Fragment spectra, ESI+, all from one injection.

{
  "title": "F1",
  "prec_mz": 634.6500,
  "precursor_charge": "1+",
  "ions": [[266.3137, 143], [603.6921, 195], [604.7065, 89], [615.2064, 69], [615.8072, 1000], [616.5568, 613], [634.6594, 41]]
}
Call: Reads as inorganic or metal-containing ion. Confidence 0.65. It comes off at 25.3 min.

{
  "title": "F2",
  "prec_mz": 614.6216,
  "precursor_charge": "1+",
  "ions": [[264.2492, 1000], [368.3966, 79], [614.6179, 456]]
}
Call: Ion formula probably C42H80NO+. Another ion of the same compound would help confirm this. Much of the strong signal is not assigned to this ion. It comes off at 25.4 min.

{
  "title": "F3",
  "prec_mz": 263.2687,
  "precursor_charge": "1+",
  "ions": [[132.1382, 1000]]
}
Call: Ion formula probably C14H35N2O2+. Confidence 0.74. It comes off at 25.7 min.
Peak formulas, by exact mass: 132.1382 = C7H18NO+

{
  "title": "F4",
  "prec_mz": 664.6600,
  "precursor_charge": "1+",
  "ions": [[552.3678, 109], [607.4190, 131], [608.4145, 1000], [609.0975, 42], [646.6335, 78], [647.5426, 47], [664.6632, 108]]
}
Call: Composition C43H86NO3+; not identified further. A better scan would help confirm this. Much of the strong signal is not assigned to this ion. It comes off at 25.8 min.

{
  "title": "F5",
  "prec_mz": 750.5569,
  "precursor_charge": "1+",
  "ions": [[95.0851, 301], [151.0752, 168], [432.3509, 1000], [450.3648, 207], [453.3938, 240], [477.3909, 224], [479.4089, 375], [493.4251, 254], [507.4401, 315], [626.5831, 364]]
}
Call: Low-mass fragments fit 95.0851 C7H11+. Formula: undetermined. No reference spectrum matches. It comes off at 25.8 min.

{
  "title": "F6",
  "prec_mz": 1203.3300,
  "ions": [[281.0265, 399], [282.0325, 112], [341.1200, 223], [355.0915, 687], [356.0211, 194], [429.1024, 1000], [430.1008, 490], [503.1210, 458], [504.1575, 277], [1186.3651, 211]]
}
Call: Reads as siloxane background ion. A better scan would help confirm this. Confidence 0.93. It comes off at 25.9 min.

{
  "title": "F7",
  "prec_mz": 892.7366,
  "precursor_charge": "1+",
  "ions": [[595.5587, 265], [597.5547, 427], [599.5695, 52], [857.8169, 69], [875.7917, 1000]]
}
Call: Composition C57H98NO6+; not identified further. A better scan would help confirm this. Much of the strong signal is not assigned to this ion. It comes off at 26.0 min.

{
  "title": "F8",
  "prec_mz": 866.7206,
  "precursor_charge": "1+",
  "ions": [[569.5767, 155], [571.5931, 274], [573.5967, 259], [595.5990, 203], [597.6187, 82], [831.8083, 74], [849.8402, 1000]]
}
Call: Ion formula probably C55H96NO6+. Much of the strong signal is not assigned to this ion. It comes off at 26.0 min.

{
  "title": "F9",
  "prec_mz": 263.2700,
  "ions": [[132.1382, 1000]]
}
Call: Ion formula probably C14H35N2O2+. Confidence 0.74. It comes off at 26.1 min.
Peak formulas, by exact mass: 132.1382 = C7H18NO+

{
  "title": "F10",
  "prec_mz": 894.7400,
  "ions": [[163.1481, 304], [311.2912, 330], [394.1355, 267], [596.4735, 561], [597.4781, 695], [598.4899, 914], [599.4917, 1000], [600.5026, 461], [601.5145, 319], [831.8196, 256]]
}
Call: Ion formula probably C57H98NO6+. The selected precursor is its M+2 isotope peak. It comes off at 26.1 min.

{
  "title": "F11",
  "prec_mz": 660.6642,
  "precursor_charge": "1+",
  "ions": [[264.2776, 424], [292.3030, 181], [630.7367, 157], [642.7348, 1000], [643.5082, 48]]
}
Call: Composition C44H86NO2+; not identified further. A better scan would help confirm this. Much of the strong signal is not assigned to this ion. It comes off at 26.1 min.

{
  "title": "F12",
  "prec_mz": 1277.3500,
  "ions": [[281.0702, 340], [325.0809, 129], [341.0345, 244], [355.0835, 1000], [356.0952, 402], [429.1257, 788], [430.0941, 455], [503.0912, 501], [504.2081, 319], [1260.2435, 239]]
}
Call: Reads as siloxane background ion. A better scan would help confirm this. Confidence 0.93. It comes off at 26.2 min.

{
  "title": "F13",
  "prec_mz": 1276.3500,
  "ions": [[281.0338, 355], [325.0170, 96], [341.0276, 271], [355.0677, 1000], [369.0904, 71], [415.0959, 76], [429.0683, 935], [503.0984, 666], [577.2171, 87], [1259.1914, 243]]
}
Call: Reads as siloxane background ion. A better scan would help confirm this. Confidence 0.93. It comes off at 26.2 min.

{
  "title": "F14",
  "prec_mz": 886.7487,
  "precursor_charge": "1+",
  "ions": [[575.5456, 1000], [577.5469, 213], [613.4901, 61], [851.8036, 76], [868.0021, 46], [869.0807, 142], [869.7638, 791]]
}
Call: Ion formula probably C55H100NO7+. A better scan would help confirm this. It comes off at 26.4 min.

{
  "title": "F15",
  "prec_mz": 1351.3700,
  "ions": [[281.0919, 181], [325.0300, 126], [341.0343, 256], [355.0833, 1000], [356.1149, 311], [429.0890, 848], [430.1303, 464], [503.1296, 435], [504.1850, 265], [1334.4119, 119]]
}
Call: Reads as siloxane background ion. A better scan would help confirm this. Confidence 0.93. It comes off at 26.4 min.

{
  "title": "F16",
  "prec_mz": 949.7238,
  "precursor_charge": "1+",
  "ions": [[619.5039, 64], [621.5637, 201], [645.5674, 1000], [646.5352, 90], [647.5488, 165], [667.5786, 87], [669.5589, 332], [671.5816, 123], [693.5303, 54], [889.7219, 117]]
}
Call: Composition C61H98NaO6+; not identified further. A better scan would help confirm this. It comes off at 26.6 min.

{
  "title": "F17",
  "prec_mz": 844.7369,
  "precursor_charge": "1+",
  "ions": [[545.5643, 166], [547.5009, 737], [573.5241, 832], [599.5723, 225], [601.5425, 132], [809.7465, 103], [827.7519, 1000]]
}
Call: Ion formula probably C53H98NO6+. It comes off at 26.7 min.

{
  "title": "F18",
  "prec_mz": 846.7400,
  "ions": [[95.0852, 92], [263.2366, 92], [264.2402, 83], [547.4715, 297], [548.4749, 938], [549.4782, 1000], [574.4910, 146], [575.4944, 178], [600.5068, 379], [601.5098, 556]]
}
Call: Ion formula probably C53H98NO6+. The selected precursor is its M+2 isotope peak. It comes off at 26.8 min.

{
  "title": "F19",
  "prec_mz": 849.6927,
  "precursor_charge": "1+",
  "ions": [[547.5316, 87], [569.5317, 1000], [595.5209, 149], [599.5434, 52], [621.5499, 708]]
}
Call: Composition C53H94NaO6+; not identified further. A better scan would help confirm this. It comes off at 26.8 min.

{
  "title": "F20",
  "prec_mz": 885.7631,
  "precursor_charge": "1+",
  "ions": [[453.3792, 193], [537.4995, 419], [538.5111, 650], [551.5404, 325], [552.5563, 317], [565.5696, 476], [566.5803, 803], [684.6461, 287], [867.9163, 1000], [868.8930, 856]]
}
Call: Ion formula probably C55H101N2O6+. Another ion of the same compound would help confirm this. Confidence 0.62. It comes off at 26.8 min.
Peak formulas, by exact mass: 684.6461 = C42H86NO5+; 566.5803 = C41H74+•; 565.5696 = C41H73+; 551.5404 = C36H71O3+; 538.5111 = C38H66O+•; 537.4995 = C33H65N2O3+

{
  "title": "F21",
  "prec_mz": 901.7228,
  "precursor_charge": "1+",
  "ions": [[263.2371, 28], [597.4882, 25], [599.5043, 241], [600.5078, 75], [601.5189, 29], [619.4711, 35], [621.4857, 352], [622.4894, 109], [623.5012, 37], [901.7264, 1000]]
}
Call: Ion formula probably C57H98NaO6+. It comes off at 26.9 min.
Peak formulas, by exact mass: 901.7264 = precursor; 599.5043 = C39H67O4+; 597.4882 = C39H65O4+; 263.2371 = C18H31O+

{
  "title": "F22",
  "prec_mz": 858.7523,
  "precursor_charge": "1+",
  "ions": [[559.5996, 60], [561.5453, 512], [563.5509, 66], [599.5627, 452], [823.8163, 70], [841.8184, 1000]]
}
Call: Ion formula probably C54H100NO6+. Much of the strong signal is not assigned to this ion. It comes off at 27.1 min.

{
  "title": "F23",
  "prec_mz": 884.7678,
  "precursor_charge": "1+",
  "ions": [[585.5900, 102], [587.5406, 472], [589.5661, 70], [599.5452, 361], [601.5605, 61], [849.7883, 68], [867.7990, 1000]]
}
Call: Ion formula probably C56H102NO6+. Much of the strong signal is not assigned to this ion. It comes off at 27.1 min.

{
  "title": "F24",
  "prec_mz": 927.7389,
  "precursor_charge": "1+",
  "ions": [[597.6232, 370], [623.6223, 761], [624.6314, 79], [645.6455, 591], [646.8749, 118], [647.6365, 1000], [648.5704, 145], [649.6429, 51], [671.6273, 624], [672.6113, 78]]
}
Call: Composition C59H100NaO6+; not identified further. A better scan would help confirm this. It comes off at 27.2 min.

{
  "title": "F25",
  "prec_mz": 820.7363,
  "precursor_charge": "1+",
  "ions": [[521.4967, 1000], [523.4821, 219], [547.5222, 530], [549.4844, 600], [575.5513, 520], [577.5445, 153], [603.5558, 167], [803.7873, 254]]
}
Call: Ion formula probably C51H98NO6+. It comes off at 27.2 min.

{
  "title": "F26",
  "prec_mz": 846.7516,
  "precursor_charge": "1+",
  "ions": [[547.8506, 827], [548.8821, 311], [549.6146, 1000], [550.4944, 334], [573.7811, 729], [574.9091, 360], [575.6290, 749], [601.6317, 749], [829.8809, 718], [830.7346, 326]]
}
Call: Composition C53H100NO6+; not identified further. A better scan would help confirm this. It comes off at 27.2 min.

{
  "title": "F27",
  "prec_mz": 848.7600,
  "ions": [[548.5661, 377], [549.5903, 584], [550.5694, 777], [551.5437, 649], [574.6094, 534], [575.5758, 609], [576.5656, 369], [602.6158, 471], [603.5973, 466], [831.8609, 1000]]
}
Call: Ion formula probably C53H100NO6+. The selected precursor is its M+2 isotope peak. It comes off at 27.2 min.

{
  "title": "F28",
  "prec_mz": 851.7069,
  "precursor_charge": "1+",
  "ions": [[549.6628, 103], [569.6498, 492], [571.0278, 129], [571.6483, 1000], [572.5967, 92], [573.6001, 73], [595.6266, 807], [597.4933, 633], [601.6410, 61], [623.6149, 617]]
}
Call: Ion formula probably C53H96NaO6+. A better scan would help confirm this. It comes off at 27.2 min.

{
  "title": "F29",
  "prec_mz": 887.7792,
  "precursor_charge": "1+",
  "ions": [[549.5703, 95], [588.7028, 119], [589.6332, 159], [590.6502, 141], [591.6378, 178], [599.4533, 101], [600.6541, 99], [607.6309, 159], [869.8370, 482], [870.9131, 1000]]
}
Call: Ion formula probably C55H103N2O6+. Another ion of the same compound would help confirm this. It comes off at 27.3 min.

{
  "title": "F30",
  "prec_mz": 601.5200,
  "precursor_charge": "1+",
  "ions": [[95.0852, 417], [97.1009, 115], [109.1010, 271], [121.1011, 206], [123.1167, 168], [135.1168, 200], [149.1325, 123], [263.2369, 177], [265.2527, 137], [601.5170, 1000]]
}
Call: C39H69O4+; most likely C39H70O5 as [M+H-H2O]+. No structure assigned. Confidence 0.84. It comes off at 27.3 min.
Peak formulas, by exact mass: 601.5170 = precursor; 265.2527 = C18H33O+; 263.2369 = C18H31O+; 149.1325 = C11H17+; 135.1168 = C10H15+; 123.1167 = C9H15+; 121.1011 = C9H13+; 109.1010 = C8H13+; 97.1009 = C7H13+; 95.0852 = C7H11+

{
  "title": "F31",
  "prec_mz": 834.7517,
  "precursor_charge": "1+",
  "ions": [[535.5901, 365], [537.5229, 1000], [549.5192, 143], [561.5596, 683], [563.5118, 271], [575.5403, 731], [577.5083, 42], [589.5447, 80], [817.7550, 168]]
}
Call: Ion formula probably C52H100NO6+. It comes off at 27.5 min.
Peak formulas, by exact mass: 575.5403 = C38H71O3+; 561.5596 = C38H73O2+; 537.5229 = C35H69O3+

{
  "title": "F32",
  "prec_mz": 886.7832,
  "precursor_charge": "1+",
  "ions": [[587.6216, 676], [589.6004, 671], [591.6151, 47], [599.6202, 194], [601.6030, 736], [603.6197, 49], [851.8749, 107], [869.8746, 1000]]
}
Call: Ion formula probably C56H104NO6+. It comes off at 27.5 min.

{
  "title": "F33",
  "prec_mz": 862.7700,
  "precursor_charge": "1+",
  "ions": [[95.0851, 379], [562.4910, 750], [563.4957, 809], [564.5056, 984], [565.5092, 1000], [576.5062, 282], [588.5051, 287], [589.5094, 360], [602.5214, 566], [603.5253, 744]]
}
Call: Low-mass fragments fit 95.0851 C7H11+. Formula: undetermined. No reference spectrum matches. It comes off at 27.5 min.

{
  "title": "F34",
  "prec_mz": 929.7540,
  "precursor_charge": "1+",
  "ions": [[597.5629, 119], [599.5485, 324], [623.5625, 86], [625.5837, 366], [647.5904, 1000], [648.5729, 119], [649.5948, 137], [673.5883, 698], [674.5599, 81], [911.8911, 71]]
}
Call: Composition C59H102NaO6+; not identified further. A better scan would help confirm this. It comes off at 27.6 min.

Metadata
Sample origin: Homo sapiens
Acquired on: LTQ Velos ETD
Study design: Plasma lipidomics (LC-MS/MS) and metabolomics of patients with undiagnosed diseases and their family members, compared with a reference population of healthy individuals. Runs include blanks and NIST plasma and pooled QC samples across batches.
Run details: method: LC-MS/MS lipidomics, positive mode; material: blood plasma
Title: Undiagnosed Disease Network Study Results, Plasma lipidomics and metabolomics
